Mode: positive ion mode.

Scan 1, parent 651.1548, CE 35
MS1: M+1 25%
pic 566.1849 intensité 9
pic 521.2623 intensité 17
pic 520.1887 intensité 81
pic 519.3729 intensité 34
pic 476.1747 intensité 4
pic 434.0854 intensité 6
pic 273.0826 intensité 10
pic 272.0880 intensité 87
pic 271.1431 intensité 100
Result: The ion is C29H31O17+. A better scan would help confirm this. Much of the strong signal is not assigned to this ion. Retention 2905 s.

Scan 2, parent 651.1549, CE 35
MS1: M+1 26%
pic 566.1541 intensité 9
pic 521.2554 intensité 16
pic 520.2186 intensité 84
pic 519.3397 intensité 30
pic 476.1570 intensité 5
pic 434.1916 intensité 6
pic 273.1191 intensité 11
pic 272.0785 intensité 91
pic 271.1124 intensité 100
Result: The ion is C29H31O17+. A better scan would help confirm this. Much of the strong signal is not assigned to this ion. Retention 2907 s.

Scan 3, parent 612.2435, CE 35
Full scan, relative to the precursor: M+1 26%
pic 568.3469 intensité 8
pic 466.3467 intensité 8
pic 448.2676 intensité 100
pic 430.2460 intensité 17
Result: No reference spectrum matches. Tentative formulas, best first: C27H43NNaO11S+, score 0.13. Retention 2909 s.

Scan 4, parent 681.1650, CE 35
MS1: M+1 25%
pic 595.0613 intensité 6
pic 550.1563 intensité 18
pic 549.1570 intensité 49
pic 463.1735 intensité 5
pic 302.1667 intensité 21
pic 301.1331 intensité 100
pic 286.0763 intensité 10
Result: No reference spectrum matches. Tentative formulas, best first: C24H34N4O17P+, score 0.12. Retention 2913 s.

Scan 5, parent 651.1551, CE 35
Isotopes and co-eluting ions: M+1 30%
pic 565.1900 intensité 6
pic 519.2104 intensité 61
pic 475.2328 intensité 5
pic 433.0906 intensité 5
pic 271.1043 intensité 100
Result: The ion is C29H31O17+. A better scan would help confirm this. Retention 2917 s.

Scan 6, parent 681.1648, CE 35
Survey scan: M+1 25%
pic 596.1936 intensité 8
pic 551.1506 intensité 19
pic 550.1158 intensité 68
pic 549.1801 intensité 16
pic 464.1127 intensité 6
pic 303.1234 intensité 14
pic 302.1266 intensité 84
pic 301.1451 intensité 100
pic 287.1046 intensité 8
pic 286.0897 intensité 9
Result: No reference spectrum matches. Tentative formulas, best first: C24H34N4O17P+, score 0.10. Retention 2918 s.

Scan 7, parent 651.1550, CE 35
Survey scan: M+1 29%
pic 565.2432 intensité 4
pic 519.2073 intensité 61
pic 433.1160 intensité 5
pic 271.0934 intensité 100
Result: The ion is C29H31O17+. A better scan would help confirm this. Much of the strong signal is not assigned to this ion. Retention 2918 s.

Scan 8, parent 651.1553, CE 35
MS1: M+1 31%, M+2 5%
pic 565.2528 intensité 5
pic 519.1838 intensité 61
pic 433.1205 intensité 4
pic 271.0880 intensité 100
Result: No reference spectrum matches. Tentative formulas, best first: C21H37N2O17P2+, score 0.18. Retention 2920 s.

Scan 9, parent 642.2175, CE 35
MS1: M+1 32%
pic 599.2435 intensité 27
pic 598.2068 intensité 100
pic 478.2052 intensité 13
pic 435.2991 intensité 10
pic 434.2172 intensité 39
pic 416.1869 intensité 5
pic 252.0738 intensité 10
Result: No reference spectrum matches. Tentative formulas, best first: C29H38N3NaO10P+, score 0.30. Retention 2931 s.

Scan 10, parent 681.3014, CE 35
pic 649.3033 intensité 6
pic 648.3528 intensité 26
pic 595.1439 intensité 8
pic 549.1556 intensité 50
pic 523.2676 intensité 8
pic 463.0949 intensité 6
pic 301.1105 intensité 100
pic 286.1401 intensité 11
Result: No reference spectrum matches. Tentative formulas, best first: C25H53N4O13S2+, score 0.12. The spectrum may be mixed. Retention 2932 s.

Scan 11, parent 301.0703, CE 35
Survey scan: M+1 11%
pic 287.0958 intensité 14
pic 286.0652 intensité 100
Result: Ion formula probably C16H13O6+. A better scan would help confirm this. Much of the strong signal is not assigned to this ion. Retention 2936 s.

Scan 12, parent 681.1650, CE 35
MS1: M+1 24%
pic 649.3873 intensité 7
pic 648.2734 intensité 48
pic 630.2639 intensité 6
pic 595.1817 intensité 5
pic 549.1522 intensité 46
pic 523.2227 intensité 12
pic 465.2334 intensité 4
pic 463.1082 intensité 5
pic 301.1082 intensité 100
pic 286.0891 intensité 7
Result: Ion formula probably C30H33O18+. A better scan would help confirm this. Much of the strong signal is not assigned to this ion. Retention 2937 s.

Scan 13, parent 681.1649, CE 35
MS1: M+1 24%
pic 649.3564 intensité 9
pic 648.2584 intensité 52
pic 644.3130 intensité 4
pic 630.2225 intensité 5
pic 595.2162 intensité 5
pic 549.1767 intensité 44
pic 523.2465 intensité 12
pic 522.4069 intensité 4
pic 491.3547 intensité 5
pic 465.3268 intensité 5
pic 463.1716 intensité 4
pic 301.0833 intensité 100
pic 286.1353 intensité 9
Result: Ion formula probably C30H33O18+. A better scan would help confirm this. Much of the strong signal is not assigned to this ion. Retention 2938 s.

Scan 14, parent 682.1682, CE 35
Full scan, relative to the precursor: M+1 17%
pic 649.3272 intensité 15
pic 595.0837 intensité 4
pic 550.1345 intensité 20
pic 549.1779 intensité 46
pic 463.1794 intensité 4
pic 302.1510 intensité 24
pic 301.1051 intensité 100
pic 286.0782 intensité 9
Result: Ion formula probably C30H33O18+. The selected precursor is its M+1 isotope peak. Retention 2938 s.

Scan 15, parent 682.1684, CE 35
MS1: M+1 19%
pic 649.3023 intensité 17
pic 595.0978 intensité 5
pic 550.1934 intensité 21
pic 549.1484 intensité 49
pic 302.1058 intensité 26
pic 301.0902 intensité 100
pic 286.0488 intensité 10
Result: Ion formula probably C30H33O18+. The selected precursor is its M+1 isotope peak. Retention 2940 s.

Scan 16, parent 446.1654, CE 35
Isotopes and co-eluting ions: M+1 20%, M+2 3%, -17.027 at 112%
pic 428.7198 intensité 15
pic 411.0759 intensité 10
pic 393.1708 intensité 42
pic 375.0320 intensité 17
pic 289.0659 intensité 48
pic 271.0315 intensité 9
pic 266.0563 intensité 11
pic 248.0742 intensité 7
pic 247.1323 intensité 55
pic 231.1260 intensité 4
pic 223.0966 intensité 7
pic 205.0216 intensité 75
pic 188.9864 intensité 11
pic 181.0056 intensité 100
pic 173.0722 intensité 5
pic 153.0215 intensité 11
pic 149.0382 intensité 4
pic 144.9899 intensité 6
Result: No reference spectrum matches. Tentative formulas, best first: C16H30N3NaO8P+, score 0.49. Retention 2941 s.

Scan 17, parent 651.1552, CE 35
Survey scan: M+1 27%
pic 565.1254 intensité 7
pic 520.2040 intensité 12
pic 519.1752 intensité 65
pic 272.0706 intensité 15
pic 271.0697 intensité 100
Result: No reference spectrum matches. Tentative formulas, best first: C21H37N2O17P2+, score 0.28. Retention 2941 s.

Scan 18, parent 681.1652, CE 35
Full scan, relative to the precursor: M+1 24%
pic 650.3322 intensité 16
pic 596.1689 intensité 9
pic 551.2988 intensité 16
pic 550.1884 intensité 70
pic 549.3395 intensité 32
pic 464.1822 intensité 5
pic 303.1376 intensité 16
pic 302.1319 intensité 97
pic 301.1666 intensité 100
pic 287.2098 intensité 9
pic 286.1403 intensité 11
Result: Ion formula probably C30H33O18+. A better scan would help confirm this. Retention 2941 s.

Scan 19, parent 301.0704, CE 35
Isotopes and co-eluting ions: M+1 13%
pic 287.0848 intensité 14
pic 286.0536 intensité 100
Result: Ion formula probably C16H13O6+. Much of the strong signal is not assigned to this ion. Retention 2944 s.

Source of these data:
Listed for the study as a whole: Petroselinum crispum, blank sample
Mass spectrometer: LTQ-FT (Thermo Fisher Scientific)
Run details: tissue: shoot; cultivar: Paramount; organism: Petroselinum crispum
Title: LC-MS analysis of parsley
